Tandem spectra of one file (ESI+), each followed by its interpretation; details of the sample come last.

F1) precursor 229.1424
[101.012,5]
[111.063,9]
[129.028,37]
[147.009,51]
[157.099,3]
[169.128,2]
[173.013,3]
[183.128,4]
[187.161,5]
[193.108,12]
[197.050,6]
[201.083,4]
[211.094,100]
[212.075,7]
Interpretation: Best ion formula, uncertain: C12H21O4+. This scan alone may not settle the call. Some main peaks are unassigned, so the spectrum may be mixed. RT 629 s.

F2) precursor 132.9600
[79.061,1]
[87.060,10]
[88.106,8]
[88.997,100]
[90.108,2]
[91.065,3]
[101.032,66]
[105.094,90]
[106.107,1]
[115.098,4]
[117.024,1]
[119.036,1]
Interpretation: Likely inorganic or metal-containing ion. This scan alone may not settle the call. RT 630 s.

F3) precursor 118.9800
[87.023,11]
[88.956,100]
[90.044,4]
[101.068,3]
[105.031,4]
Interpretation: Likely inorganic or metal-containing ion. This scan alone may not settle the call. RT 630 s.

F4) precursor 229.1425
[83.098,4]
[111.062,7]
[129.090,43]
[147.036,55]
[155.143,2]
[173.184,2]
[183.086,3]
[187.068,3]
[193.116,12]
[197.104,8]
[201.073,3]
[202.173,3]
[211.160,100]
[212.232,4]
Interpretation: Best ion formula, uncertain: C12H21O4+. This scan alone may not settle the call. Some main peaks are unassigned, so the spectrum may be mixed. RT 630 s.

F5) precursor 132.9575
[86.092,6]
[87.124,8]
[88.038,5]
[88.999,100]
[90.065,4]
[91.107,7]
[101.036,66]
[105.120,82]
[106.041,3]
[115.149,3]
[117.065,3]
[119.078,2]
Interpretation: Likely inorganic or metal-containing ion. This scan alone may not settle the call. RT 631 s.

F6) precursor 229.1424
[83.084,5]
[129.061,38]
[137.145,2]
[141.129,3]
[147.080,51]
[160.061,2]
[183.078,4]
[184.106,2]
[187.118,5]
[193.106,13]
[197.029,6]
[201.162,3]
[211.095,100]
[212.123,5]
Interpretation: Best ion formula, uncertain: C12H21O4+. This scan alone may not settle the call. Some main peaks are unassigned, so the spectrum may be mixed. RT 631 s.

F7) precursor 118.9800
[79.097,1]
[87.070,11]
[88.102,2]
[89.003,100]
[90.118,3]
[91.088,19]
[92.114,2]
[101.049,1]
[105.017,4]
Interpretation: Likely inorganic or metal-containing ion. This scan alone may not settle the call. RT 631 s.

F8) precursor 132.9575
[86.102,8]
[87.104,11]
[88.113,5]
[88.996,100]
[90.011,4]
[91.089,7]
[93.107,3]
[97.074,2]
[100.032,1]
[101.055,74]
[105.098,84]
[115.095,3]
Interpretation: Likely inorganic or metal-containing ion. This scan alone may not settle the call. RT 632 s.

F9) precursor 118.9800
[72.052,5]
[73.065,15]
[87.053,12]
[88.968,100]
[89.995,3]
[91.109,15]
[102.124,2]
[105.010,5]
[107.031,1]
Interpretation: Likely inorganic or metal-containing ion. This scan alone may not settle the call. RT 632 s.

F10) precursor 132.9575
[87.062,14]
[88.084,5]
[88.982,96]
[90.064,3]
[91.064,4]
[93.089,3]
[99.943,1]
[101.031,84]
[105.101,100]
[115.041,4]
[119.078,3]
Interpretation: Likely inorganic or metal-containing ion. This scan alone may not settle the call. RT 633 s.

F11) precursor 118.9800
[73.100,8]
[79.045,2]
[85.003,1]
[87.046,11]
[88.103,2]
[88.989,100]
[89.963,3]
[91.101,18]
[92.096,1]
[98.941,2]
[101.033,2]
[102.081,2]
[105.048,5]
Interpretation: Likely inorganic or metal-containing ion. This scan alone may not settle the call. RT 633 s.

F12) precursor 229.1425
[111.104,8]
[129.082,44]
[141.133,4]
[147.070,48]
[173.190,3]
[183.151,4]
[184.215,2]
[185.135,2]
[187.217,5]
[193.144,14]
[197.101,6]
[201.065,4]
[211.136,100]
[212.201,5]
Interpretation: Best ion formula, uncertain: C12H21O4+. This scan alone may not settle the call. Some main peaks are unassigned, so the spectrum may be mixed. RT 633 s.

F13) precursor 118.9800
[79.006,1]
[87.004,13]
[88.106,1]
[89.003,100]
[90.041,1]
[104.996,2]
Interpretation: Likely inorganic or metal-containing ion. This scan alone may not settle the call. RT 634 s.

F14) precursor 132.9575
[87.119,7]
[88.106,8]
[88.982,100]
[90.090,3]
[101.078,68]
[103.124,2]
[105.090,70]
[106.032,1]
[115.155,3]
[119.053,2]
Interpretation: Likely inorganic or metal-containing ion. This scan alone may not settle the call. RT 634 s.

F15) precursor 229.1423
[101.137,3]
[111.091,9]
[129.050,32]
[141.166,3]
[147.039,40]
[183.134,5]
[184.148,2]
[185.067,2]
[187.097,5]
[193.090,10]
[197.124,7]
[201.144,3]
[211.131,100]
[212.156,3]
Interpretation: Best ion formula, uncertain: C12H21O4+. This scan alone may not settle the call. RT 634 s.

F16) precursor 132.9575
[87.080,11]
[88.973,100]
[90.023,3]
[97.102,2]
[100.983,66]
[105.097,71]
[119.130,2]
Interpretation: Likely inorganic or metal-containing ion. This scan alone may not settle the call. RT 635 s.

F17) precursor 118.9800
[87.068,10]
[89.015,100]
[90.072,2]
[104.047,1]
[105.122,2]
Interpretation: Likely inorganic or metal-containing ion. This scan alone may not settle the call. RT 635 s.

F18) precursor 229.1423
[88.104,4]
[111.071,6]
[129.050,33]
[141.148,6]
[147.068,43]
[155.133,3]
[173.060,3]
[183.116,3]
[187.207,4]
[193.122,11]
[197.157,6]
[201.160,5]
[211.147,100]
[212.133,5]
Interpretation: Composition C12H21O4+; not identified further. This scan alone may not settle the call. Some main peaks are unassigned, so the spectrum may be mixed. RT 635 s.

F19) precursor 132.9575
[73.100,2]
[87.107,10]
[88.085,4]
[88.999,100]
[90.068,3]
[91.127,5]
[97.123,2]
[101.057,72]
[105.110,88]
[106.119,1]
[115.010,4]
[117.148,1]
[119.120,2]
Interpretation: Likely inorganic or metal-containing ion. This scan alone may not settle the call. RT 636 s.

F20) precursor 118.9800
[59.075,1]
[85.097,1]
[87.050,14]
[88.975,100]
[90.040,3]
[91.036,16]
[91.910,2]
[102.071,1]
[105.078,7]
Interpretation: Likely inorganic or metal-containing ion. This scan alone may not settle the call. RT 636 s.

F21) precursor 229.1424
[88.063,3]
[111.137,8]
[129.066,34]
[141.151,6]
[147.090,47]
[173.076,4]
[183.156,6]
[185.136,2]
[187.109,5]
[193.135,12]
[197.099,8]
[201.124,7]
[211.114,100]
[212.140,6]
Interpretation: Best ion formula, uncertain: C12H21O4+. This scan alone may not settle the call. Some main peaks are unassigned, so the spectrum may be mixed. RT 636 s.

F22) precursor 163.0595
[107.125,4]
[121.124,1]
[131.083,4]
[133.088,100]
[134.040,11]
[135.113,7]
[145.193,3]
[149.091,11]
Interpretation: Best ion formula, uncertain: C6H11O5+. This scan alone may not settle the call. Some main peaks are unassigned, so the spectrum may be mixed. RT 636 s.

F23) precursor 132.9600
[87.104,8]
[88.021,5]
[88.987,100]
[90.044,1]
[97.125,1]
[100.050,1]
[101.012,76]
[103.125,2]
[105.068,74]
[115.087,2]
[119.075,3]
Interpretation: Likely inorganic or metal-containing ion. This scan alone may not settle the call. RT 637 s.

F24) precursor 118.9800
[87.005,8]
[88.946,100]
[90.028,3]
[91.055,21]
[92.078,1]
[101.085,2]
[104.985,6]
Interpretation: Likely inorganic or metal-containing ion. This scan alone may not settle the call. RT 637 s.

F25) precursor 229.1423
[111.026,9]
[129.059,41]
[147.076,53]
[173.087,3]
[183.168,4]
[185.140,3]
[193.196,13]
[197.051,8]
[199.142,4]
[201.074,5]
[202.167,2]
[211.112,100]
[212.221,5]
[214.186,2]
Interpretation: Best ion formula, uncertain: C12H21O4+. This scan alone may not settle the call. Some main peaks are unassigned, so the spectrum may be mixed. RT 637 s.

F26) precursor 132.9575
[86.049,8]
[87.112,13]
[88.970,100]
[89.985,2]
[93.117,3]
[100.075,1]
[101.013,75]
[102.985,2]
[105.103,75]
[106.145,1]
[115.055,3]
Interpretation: Likely inorganic or metal-containing ion. This scan alone may not settle the call. RT 638 s.

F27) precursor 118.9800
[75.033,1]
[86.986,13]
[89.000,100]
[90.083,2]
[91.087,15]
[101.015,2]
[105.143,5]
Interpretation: Likely inorganic or metal-containing ion. This scan alone may not settle the call. RT 638 s.

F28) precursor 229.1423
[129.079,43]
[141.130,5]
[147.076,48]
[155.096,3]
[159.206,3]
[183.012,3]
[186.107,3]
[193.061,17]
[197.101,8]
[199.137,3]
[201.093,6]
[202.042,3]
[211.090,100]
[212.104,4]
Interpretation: Best ion formula, uncertain: C12H21O4+. This scan alone may not settle the call. Some main peaks are unassigned, so the spectrum may be mixed. RT 638 s.

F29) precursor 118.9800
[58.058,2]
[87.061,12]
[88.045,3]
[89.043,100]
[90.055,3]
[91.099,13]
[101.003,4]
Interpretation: Likely inorganic or metal-containing ion. This scan alone may not settle the call. RT 639 s.

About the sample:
Organism or sample type: Homo sapiens
Instrument: LTQ Orbitrap Velos (Thermo Scientific)
Material: maternal plasma
Project: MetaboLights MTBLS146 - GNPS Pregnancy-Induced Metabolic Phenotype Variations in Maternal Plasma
Keywords: Homo sapiens
